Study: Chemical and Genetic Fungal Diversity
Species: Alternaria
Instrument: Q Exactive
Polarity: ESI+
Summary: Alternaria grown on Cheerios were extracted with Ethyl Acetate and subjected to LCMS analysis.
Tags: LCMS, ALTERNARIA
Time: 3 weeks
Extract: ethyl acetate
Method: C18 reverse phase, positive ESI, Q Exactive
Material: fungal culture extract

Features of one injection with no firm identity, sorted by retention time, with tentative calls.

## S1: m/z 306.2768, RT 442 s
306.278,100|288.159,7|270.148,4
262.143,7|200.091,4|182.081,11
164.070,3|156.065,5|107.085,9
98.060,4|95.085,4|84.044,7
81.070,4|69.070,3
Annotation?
Ion formula probably C20H36NO+.

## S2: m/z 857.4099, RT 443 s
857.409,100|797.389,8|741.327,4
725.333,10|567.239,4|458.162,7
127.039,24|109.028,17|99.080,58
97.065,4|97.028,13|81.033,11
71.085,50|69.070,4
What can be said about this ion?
Ion formula probably C40H66NaO18+. This ion alone may not settle the call.
Peaks: 857.409 precursor; 797.389 C38H62NaO16+ (C2H4O2 lost); 741.327 C34H54NaO16+; 725.333 C34H54NaO15+; 567.239 C26H40NaO12+; 127.039 C6H7O3+; 109.028 C6H5O2+; 99.080 C6H11O+; 97.065 C6H9O+; 97.028 C5H5O2+; 81.033 C5H5O+; 71.085 C5H11+; 69.070 C5H9+

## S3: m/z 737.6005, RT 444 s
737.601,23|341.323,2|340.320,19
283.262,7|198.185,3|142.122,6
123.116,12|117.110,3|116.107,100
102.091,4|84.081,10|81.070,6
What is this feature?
Candidate ion formulas, none certain: C43H81N2O7+ 0.73. Assuming C43H81N2O7+: fragment formulas: 340.320 C21H42NO2+, 283.262 C18H35O2+, 142.122 C8H16NO+, 123.116 C9H15+, 116.107 C6H14NO+, 102.091 C5H12NO+, 84.081 C5H10N+, 81.070 C6H9+. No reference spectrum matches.
